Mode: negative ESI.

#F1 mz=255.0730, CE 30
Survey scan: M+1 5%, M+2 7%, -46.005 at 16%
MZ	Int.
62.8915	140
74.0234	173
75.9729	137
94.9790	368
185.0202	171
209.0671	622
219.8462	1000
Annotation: Neutral losses: CH2O2 to 209.0671. Small ions: 74.0234 C2H4NO2-. Often a marker: 74.0234 (glycinate); isomers are possible. Retention 10.9 min.

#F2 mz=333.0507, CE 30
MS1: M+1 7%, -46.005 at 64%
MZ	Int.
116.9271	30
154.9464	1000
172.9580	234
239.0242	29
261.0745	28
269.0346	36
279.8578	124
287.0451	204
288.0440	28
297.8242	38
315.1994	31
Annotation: Likely inorganic or metal-containing ion. Retention 10.9 min.

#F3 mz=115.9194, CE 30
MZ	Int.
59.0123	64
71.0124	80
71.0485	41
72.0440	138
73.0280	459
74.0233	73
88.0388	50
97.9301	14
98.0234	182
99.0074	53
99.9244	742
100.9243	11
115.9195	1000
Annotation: No annotation. The spectrum may be mixed. Retention 10.9 min.

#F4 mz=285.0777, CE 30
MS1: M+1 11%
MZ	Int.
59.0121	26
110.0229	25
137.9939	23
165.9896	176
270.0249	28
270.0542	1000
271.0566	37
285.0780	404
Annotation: Reads as iron adduct ion (FeC13H20NONa-). Retention 10.9 min.

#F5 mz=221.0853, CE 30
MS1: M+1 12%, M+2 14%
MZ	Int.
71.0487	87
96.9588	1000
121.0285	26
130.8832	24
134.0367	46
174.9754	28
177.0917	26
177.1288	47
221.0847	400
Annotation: Candidate ion formulas, none certain: C9H17O4S- (61% of fragment height). If right, neutral C9H18O4S, [M-H]-. If C9H17O4S-: fragment formulas: 96.9588 HO4S-, 71.0487 C4H7O-. Retention 10.9 min.

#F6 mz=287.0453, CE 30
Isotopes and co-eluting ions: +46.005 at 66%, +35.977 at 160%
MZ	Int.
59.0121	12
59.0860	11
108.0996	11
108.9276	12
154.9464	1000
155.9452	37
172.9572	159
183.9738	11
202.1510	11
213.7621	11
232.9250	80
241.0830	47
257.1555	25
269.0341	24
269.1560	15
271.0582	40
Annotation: Likely inorganic or metal-containing ion. Retention 10.9 min.

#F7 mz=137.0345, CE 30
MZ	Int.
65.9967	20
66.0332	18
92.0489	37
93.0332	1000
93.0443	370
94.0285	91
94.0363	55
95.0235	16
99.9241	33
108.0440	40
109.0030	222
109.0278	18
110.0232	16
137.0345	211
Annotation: Ion formula probably C6H5N2O2-. The spectrum may be mixed. Retention 11.0 min.

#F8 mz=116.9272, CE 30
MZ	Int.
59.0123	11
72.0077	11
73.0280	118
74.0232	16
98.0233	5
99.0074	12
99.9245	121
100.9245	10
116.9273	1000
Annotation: Unknown. Retention 11.0 min.

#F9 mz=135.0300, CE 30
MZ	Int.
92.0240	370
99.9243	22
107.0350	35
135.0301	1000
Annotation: The ion is C5H3N4O-. This scan alone may not settle the call. The spectrum may be mixed. Retention 11.0 min.
Fragment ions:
- 92.0240 C4H2N3- loss of HNCO
- 107.0350 C4H3N4- loss of CO
- 135.0301 C5H3N4O- (precursor)

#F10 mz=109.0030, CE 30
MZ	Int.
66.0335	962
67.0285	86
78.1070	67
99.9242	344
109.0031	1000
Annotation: Ion formula probably C4HN2O2-. May be an in-source fragment. Retention 11.0 min.

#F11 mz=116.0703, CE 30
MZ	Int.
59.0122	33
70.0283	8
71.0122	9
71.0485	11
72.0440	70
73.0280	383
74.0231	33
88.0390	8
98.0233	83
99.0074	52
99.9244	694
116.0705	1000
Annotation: The ion is C5H10NO2-. Retention 11.0 min.

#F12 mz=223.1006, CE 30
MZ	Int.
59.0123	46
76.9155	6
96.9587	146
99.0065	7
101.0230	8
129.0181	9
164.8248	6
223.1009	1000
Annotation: Ion formula probably C9H19O4S-. Likely class: Organic sulfuric acids and derivatives. Retention 11.0 min.
Fragment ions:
- 59.0123 C2H3O2-
- 96.9587 HO4S-
- 99.0065 C4H3O3-
- 101.0230 C4H5O3-
- 223.1009 C9H19O4S- (precursor)

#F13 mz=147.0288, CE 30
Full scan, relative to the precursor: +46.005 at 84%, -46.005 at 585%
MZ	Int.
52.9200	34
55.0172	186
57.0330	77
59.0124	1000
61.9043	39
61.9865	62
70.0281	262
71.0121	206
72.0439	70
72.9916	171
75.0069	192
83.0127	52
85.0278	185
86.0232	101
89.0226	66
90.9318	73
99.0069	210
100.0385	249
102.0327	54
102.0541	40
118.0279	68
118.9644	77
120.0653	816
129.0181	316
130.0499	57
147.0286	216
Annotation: Ion formula probably C5H7O5-. Retention 11.0 min.
Fragment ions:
- 55.0172 C3H3O- loss of C2H4O4
- 57.0330 C3H5O- loss of C2H2O4
- 59.0124 C2H3O2- loss of C3H4O3
- 71.0121 C3H3O2- loss of C2H4O3
- 72.9916 C2HO3- loss of C3H6O2
- 75.0069 C2H3O3- loss of C3H4O2
- 83.0127 C4H3O2- loss of CH2O2 + H2O
- 85.0278 C4H5O2- loss of CH2O3
- 89.0226 C3H5O3- loss of C2H2O2
- 99.0069 C4H3O3- loss of CH4O2
- 129.0181 C5H5O4- loss of H2O
- 147.0286 C5H7O5- (precursor)

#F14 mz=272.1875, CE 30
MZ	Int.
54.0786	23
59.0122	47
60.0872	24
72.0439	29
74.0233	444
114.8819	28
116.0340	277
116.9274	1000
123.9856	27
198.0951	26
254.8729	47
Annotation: Small ions: 116.0340 C4H6NO3-, 74.0233 C2H4NO2-. Often a marker: 74.0233 (glycinate); isomers are possible. Retention 11.0 min.

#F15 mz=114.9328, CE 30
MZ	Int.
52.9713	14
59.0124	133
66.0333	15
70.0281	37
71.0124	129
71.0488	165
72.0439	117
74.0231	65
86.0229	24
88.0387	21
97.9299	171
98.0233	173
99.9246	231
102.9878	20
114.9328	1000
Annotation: No confident match or formula. Retention 11.0 min.

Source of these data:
Organism: Mus musculus
MS platform: Thermo Q Exactive Orbitrap
Study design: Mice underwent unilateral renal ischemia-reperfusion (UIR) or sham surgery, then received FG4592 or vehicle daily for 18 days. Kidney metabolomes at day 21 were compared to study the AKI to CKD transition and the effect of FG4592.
Material: kidney
Method: negative mode
Time: day 21 after surgery
Strain: C57BL/6
Treatment: sham surgery
Project: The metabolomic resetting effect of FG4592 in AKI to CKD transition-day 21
